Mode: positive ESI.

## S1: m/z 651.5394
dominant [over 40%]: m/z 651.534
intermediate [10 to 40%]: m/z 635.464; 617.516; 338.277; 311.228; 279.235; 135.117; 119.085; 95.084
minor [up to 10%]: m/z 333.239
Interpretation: Fragments with one fitting formula: 135.117 C10H15+, 119.085 C9H11+. Formula: undetermined. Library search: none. tR 360 s.

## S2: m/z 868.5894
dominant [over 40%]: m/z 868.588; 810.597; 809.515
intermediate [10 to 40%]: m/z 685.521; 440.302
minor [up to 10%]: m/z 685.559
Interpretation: Ion formula probably C49H84NNaO8P+. tR 384 s.

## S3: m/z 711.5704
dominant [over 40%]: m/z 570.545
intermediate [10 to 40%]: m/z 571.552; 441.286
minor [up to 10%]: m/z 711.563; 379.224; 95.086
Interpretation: Losses from the precursor: C2H8NO4P to 570.545. Fragments with one fitting formula: 95.086 C7H11+. Formula: undetermined. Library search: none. tR 389 s.

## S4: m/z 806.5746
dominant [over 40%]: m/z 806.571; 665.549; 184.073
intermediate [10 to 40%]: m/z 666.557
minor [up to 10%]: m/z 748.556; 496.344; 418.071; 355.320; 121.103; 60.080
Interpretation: Ion formula probably C46H81NO8P+. (p = 0.85). tR 404 s.
Peaks:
806.571: C46H81NO8P+ (precursor)
666.557: C40H77NO4P+
665.549: C44H73O4+
496.344: C31H46NO4+
355.320: C22H43O3+
184.073: C5H15NO4P+
60.080: C3H10N+

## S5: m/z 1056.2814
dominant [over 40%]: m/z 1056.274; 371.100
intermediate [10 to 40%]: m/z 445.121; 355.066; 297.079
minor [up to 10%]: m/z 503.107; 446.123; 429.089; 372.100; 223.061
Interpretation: Reads as siloxane background ion. (p = 0.95). tR 412 s.

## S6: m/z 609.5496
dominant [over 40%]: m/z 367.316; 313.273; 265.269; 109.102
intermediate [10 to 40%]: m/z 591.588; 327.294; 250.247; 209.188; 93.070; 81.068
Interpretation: Fragments with one fitting formula: 93.070 C7H9+. Formula: undetermined. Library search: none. tR 425 s.

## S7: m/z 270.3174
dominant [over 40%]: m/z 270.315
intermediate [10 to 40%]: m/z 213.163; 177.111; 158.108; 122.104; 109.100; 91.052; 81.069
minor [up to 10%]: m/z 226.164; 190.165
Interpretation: Ion formula probably C18H40N+. tR 429 s.

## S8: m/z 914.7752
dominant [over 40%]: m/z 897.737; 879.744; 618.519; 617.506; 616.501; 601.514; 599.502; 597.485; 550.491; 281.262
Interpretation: Ion formula probably C57H102NO7+. What was isolated is the M+2 isotope of that ion. tR 436 s.

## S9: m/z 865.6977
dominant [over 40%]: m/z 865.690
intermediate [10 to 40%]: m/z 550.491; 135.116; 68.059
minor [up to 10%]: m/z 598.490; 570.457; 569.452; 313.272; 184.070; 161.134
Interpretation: Fragments with one fitting formula: 135.116 C10H15+. Formula: undetermined. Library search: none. tR 442 s.

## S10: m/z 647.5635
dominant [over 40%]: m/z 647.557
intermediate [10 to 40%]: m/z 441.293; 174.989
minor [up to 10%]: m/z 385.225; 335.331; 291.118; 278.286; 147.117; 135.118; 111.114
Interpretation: Composition C39H76NaO5+; not identified further. Another ion of the same compound would help confirm this. tR 443 s.

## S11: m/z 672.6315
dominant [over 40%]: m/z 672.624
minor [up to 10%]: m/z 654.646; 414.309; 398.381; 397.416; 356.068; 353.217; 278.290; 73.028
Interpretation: Composition C42H83NNaO3+; not identified further. Another ion of the same compound would help confirm this. tR 446 s.

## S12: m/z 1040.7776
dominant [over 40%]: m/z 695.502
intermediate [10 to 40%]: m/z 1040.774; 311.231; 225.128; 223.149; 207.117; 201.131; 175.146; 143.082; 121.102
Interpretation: Ion formula probably C69H102NO6+. (p = 0.58). tR 448 s.
Peaks:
1040.774: C69H102NO6+ (precursor)
695.502: C47H67O4+
225.128: C16H17O+
207.117: C16H15+
121.102: C9H13+

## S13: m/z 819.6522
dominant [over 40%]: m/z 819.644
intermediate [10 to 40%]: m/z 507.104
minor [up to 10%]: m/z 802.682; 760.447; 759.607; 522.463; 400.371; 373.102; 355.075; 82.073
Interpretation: Ion formula probably C51H88NaO6+. Another ion of the same compound would help confirm this. tR 453 s.

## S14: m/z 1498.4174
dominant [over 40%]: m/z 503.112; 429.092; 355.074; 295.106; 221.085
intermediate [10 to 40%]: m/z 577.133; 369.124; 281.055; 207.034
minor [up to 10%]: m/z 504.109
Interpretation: Reads as siloxane background ion. (p = 0.95). tR 465 s.

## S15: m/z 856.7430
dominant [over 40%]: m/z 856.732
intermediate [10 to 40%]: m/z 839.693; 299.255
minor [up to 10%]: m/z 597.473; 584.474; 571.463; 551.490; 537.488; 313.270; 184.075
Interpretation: Ion formula probably C54H98NO6+. tR 466 s.

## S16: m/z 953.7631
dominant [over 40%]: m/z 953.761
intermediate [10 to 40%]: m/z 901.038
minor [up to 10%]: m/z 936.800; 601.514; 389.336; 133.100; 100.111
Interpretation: Composition C61H102NaO6+; not identified further. Another ion of the same compound would help confirm this. tR 469 s.

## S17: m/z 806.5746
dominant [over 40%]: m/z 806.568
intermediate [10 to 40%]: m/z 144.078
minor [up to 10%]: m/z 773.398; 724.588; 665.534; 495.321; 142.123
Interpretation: Ion formula probably C46H81NO8P+. (p = 0.63). tR 521 s.
Peaks:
806.568: C46H81NO8P+ (precursor)
724.588: C46H78NO5+
495.321: C28H48O5P+
142.123: C8H16NO+
Ranked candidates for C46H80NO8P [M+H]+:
CCCCCC=CCC=CCC=CCC=CCC=CCCC(=O)OC(COC=CCCCCCCCCC(C)C)COP(=O)(O)OCCNC(=O)CCCCC, p=20%
not listed, p=80%

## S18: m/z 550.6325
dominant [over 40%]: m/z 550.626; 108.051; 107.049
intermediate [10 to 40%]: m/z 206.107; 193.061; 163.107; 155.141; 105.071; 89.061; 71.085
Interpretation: Fragments with one fitting formula: 163.107 C6H15N2O3+, 105.071 C8H9+, 71.085 C5H11+. Formula: undetermined. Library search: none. tR 522 s.

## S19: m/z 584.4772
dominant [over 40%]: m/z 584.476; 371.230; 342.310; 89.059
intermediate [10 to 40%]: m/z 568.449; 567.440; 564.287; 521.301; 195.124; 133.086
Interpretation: Ion formula probably C30H66NO9+. (p = 0.77). tR 533 s.
Peaks:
584.476: C30H66NO9+ (precursor)
371.230: C16H35O9+
195.124: C11H17NO2+•
133.086: C6H13O3+
89.059: C4H9O2+

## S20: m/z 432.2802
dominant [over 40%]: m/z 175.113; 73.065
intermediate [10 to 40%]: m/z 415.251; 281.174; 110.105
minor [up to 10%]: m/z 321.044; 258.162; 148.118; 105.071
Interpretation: Losses from the precursor: NH3 to 415.251. Formula: undetermined. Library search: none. tR 544 s.

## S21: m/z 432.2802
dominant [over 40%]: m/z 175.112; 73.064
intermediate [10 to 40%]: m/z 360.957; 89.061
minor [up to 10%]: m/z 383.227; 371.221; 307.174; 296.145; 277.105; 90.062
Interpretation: Fragments with one fitting formula: 89.061 C4H9O2+. Possible markers: 89.061 (polyethylene glycol unit). Tentative formulas, best first: C25H38NO5+ (66% of fragment height); C22H42NO5S+ (59% of fragment height). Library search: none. tR 665 s.

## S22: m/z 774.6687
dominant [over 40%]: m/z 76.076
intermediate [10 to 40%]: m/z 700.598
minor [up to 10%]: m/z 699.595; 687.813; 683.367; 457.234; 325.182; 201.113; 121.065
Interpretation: Ion formula probably C48H88NO6+. (p = 0.57). tR 686 s.
Peaks:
201.113: C10H17O4+
121.065: C8H9O+

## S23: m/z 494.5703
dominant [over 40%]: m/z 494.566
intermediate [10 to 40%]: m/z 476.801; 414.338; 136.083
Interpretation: Ion formula probably C34H72N+. tR 719 s.

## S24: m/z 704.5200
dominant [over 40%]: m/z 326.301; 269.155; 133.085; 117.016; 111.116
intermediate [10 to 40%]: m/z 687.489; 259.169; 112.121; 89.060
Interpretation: Losses from the precursor: NH3 to 687.489. Fragments with one fitting formula: 111.116 C8H15+, 89.060 C4H9O2+. Possible markers: 89.060 (polyethylene glycol unit). Formula: undetermined. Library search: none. tR 723 s.

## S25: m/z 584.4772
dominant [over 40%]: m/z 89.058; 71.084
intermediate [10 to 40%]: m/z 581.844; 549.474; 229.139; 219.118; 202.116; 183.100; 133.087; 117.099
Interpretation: Ion formula probably C30H66NO9+. This scan alone may not settle the call. tR 759 s.

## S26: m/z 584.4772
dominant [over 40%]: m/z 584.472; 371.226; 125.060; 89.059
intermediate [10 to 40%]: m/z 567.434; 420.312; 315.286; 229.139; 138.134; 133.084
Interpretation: Fragments with one fitting formula: 125.060 C7H9O2+, 89.059 C4H9O2+. Possible markers: 89.059 (polyethylene glycol unit). Formula: undetermined. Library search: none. tR 800 s.

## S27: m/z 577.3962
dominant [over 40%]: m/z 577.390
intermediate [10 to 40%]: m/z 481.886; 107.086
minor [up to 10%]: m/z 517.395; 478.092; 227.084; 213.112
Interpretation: Ion formula probably C28H58NaO10+. Another ion of the same compound would help confirm this. (p = 0.57). tR 810 s.
Peaks:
577.390: C28H58NaO10+ (precursor)
213.112: C11H17O4+
107.086: C8H11+

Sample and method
MS platform: 6560 Q-TOF LC/MS
Study design: Untargeted LC-HRMS lipidomics platform applied to zebrafish liver tissue.
Preparation in this study: Lipid extraction of zebrafish liver; LC-MS/MS on an Agilent 6560 ion mobility Q-TOF, MS2 acquisition of pooled QC samples.
Run details: run type: pooled QC
Title: Lipidomics of zebrafish liver tissues
Accession: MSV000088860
